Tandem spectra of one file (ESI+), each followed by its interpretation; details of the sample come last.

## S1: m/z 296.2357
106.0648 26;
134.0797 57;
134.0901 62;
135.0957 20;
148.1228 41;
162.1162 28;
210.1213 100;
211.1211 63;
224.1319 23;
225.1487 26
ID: Fragments with one fitting formula: 106.0648 C7H8N+. No confident formula. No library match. It comes off at 478 s.

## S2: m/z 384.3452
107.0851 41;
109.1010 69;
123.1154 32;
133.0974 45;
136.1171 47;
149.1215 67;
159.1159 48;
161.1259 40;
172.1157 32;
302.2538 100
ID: Ion formula probably C23H46NO3+. This scan alone may not settle the call. It comes off at 481 s.

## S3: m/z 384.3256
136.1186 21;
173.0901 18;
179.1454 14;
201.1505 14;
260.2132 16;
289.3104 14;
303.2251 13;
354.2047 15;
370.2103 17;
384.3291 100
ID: Ion formula probably C26H42NO+. Much of the strong signal is not assigned to this ion. It comes off at 482 s.

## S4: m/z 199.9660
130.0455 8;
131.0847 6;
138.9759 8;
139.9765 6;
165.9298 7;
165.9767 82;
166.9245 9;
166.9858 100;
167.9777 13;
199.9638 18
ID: Likely formula C7H5NS3 ([M+H]+, ion C7H6NS3+). This scan alone may not settle the call. Estimated probability 0.93. It comes off at 487 s.
Assigned peaks: 199.9638 C7H6NS3+ precursor; 165.9767 C7H4NS2+ loss of H2S
Structure candidates for C7H5NS3 [M+H]+, most likely first: 34% 2-(disulfanyl)-1,3-benzothiazole, SSc1nc2ccccc2s1; 66% not listed

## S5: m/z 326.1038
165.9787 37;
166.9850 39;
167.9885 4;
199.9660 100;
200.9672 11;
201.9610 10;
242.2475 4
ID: Ion formula probably C16H24NS3+. Estimated probability 0.53. It comes off at 487 s.
Assigned peaks: 199.9660 C7H6NS3+ loss of C9H18; 165.9787 C7H4NS2+ loss of C9H20S

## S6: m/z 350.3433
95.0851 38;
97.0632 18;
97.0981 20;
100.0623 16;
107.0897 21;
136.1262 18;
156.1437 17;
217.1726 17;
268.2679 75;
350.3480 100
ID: No confident formula. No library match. It comes off at 490 s.

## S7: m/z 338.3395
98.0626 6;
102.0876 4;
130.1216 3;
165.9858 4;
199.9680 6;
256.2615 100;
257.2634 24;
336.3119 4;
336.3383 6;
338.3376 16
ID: [M+H]+ of C22H43NO; a weak lead is N-cyclohexylhexadecanamide, CCCCCCCCCCCCCCCC(=O)NC1CCCCC1 or something close to it. This scan alone may not settle the call. Estimated probability 0.67. It comes off at 496 s.
Assigned peaks: 338.3376 C22H44NO+ precursor; 256.2615 C16H34NO+ loss of C6H10
Structure candidates for C22H43NO [M+H]+, most likely first: 67% N-cyclohexylhexadecanamide, CCCCCCCCCCCCCCCC(=O)NC1CCCCC1; 33% not listed

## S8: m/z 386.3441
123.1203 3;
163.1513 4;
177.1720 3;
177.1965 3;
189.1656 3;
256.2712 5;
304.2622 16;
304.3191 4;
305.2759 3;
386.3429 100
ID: Ion formula probably C26H44NO+. This scan alone may not settle the call. It comes off at 501 s.

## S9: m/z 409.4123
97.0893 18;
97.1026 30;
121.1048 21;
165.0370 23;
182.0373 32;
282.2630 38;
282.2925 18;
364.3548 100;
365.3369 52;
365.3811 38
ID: Precursor loses C2H7N to 364.3548. No confident formula. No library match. It comes off at 506 s.

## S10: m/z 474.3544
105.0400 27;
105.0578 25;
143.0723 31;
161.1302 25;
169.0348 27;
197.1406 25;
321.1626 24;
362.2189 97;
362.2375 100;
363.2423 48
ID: Ion formula probably C27H49NNaO4+. Another ion of the same compound would help confirm this. It comes off at 507 s.

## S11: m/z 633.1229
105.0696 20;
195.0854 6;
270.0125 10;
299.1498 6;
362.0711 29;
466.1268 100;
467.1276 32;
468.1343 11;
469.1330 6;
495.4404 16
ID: Fragments with one fitting formula: 105.0696 C8H9+. No confident formula. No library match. It comes off at 516 s.

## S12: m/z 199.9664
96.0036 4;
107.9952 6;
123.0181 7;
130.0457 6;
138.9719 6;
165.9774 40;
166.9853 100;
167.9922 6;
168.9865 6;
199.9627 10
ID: Ion formula probably C7H6NS3+. This scan alone may not settle the call. Estimated probability 0.73. It comes off at 520 s.
Assigned peaks: 167.9922 C7H6NS2+ loss of S; 165.9774 C7H4NS2+ loss of H2S

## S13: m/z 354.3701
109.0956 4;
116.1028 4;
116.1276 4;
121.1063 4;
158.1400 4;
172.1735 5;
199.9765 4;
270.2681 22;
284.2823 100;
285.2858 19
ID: Ion formula probably C23H48NO+. This scan alone may not settle the call. It comes off at 524 s.

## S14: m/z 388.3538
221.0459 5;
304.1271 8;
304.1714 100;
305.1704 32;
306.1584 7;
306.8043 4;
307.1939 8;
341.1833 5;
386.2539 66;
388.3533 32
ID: Ion formula probably C26H46NO+. This scan alone may not settle the call. Much of the strong signal is not assigned to this ion. It comes off at 529 s.

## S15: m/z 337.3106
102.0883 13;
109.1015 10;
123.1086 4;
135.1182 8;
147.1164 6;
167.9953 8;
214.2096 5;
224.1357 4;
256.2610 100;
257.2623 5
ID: Fragments with one fitting formula: 109.1015 C8H13+. No confident formula. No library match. It comes off at 536 s.

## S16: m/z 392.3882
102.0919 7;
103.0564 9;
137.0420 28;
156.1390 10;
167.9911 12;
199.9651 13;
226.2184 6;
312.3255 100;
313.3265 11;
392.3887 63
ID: [M+H]+ of C26H49NO; a weak lead is N-octyloctadeca-9,12-dienamide, CCCCCC=CCC=CCCCCCCCC(=O)NCCCCCCCC or something close to it. This scan alone may not settle the call. Estimated probability 0.66. It comes off at 539 s.
Assigned peaks: 392.3887 C26H50NO+ precursor; 312.3255 C20H42NO+ loss of C6H8; 156.1390 C9H18NO+; 102.0919 C5H12NO+
Structure candidates for C26H49NO [M+H]+, most likely first: 66% N-octyloctadeca-9,12-dienamide, CCCCCC=CCC=CCCCCCCCC(=O)NCCCCCCCC; 34% not listed

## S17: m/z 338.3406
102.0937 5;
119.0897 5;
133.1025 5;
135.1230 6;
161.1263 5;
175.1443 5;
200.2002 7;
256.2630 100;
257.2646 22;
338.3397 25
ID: Likely formula C22H43NO ([M+H]+, ion C22H44NO+). Estimated probability 0.78. It comes off at 539 s.
Assigned peaks: 338.3397 C22H44NO+ precursor; 256.2630 C16H34NO+ loss of C6H10; 200.2002 C12H26NO+ loss of C10H18; 133.1025 C10H13+
Structure candidates for C22H43NO [M+H]+, most likely first: 14% N-cyclohexylhexadecanamide, CCCCCCCCCCCCCCCC(=O)NC1CCCCC1; 86% not listed

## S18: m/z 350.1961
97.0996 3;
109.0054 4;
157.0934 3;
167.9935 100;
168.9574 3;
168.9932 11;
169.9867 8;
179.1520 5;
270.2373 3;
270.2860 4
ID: Likely formula C20H31NS2 ([M+H]+, ion C20H32NS2+). Class: Benzothiazoles. This scan alone may not settle the call. Estimated probability 0.82. It comes off at 541 s.
Assigned peaks: 167.9935 C7H6NS2+ loss of C13H26
Structure candidates for C20H31NS2 [M+H]+, most likely first: 12% CCCCCCCCCCCCCSc1nc2ccccc2s1 (in silico); 88% not listed

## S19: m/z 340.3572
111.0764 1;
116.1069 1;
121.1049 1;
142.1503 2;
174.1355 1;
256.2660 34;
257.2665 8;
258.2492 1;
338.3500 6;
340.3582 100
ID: Ion formula C22H46NO+; adduct and structure open. This scan alone may not settle the call. It comes off at 544 s.

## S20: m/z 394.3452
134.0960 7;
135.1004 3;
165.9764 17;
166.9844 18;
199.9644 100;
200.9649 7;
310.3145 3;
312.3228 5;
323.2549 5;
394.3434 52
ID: Ion formula probably C28H44N+. This scan alone may not settle the call. Much of the strong signal is not assigned to this ion. It comes off at 545 s.

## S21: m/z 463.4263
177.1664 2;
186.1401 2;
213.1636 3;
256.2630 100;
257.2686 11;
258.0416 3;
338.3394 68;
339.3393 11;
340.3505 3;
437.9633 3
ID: Ion formula probably C29H55N2O2+. Estimated probability 0.85. It comes off at 550 s.
Assigned peaks: 339.3393 C21H43N2O+ loss of C8H12O; 338.3394 C22H44NO+ loss of C7H11NO; 256.2630 C16H34NO+
Structure candidates for C29H54N2O2 [M+H]+, most likely first: 31% N-cyclohexyl-N-(cyclohexylcarbamoyl)hexadecanamide, CCCCCCCCCCCCCCCC(=O)N(C(=O)NC1CCCCC1)C1CCCCC1; 69% not listed

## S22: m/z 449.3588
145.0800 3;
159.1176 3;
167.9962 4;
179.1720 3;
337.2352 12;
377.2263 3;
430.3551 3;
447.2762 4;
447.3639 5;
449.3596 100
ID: Ion formula probably C26H50NaO4+. Another ion of the same compound would help confirm this. It comes off at 551 s.

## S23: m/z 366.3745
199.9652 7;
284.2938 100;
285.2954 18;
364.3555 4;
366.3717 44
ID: [M+H]+ of C24H47NO; a weak lead is N-cyclohexyloctadecanamide, CCCCCCCCCCCCCCCCCC(=O)NC1CCCCC1 or something close to it. Estimated probability 0.64. It comes off at 552 s.
Assigned peaks: 366.3717 C24H48NO+ precursor; 284.2938 C18H38NO+ loss of C6H10
Structure candidates for C24H47NO [M+H]+, most likely first: 64% N-cyclohexyloctadecanamide, CCCCCCCCCCCCCCCCCC(=O)NC1CCCCC1; 36% not listed

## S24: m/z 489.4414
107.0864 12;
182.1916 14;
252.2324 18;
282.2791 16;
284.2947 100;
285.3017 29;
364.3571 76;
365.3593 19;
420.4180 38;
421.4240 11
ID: Formula candidates: C31H57N2O2+ (score 0.66, explains 72%). If right, neutral C31H56N2O2, [M+H]+. If C31H57N2O2+: peaks explained: 420.4180 C28H54NO+, 364.3571 C24H46NO+, 284.2947 C18H38NO+, 282.2791 C18H36NO+, 252.2324 C16H30NO+, 182.1916 C12H24N+, 107.0864 C8H11+. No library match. It comes off at 554 s.

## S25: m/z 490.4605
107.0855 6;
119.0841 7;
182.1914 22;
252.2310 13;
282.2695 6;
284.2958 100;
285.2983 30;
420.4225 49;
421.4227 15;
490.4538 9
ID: Ion formula probably C32H60NO2+. This scan alone may not settle the call. Estimated probability 0.84. It comes off at 556 s.
Assigned peaks: 420.4225 C28H54NO+ loss of C4H6O; 284.2958 C18H38NO+; 252.2310 C16H30NO+; 182.1914 C12H24N+; 119.0841 C9H11+; 107.0855 C8H11+

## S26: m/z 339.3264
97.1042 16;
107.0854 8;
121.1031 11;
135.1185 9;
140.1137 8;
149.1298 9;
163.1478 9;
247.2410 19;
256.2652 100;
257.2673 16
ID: Ion formula probably C22H43O2+. This scan alone may not settle the call. Much of the strong signal is not assigned to this ion. It comes off at 558 s.

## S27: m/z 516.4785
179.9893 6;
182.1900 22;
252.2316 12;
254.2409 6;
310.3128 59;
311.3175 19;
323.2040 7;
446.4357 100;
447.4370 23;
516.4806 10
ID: Formula candidates: C34H62NO2+ (score 0.72, explains 51%). If right, neutral C34H61NO2, [M+H]+. If C34H62NO2+: assigned ions: 446.4357 C30H56NO+, 310.3128 C20H40NO+, 252.2316 C16H30NO+, 182.1900 C12H24N+. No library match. It comes off at 559 s.

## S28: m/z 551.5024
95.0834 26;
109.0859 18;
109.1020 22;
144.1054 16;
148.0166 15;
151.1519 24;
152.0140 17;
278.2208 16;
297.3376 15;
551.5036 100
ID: Ion formula probably C35H67O4+. This scan alone may not settle the call. Much of the strong signal is not assigned to this ion. It comes off at 562 s.

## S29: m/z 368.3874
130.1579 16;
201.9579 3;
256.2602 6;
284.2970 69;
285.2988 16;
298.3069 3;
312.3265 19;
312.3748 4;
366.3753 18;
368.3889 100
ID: Likely formula C24H49NO ([M+H]+, ion C24H50NO+). This scan alone may not settle the call. Estimated probability 0.88. It comes off at 562 s.
Assigned peaks: 368.3889 C24H50NO+ precursor; 312.3265 C20H42NO+ loss of C4H8; 284.2970 C18H38NO+ loss of C6H12; 130.1579 C8H20N+
Structure candidates for C24H49NO [M+H]+, most likely first: 36% N-hexyloctadecanamide, CCCCCCCCCCCCCCCCCC(=O)NCCCCCC; 5% N-dodecyldodecanamide, CCCCCCCCCCCCNC(=O)CCCCCCCCCCC; 3% N-(3,3-dimethylbutyl)octadecanamide, CCCCCCCCCCCCCCCCCC(=O)NCCC(C)(C)C; 56% not listed

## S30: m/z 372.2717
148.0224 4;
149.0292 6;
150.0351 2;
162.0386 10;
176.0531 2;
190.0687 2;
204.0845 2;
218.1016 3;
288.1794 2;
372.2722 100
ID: Ion formula C24H38NS+; adduct and structure open. It comes off at 564 s.

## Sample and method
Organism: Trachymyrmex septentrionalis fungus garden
Instrument: maXis
Study design: Fungus garden extracts from Trachymyrmex septentrionalis ant colonies were profiled by LC-MS/MS to test an ion identity networking workflow. The design is observational across colonies, with methanol blanks and a standard mix.
Extract: dichloromethane-methanol 2:1
Material: fungus garden
Latitude and longitude as deposited: 34.58 N, 78.45 W
Method: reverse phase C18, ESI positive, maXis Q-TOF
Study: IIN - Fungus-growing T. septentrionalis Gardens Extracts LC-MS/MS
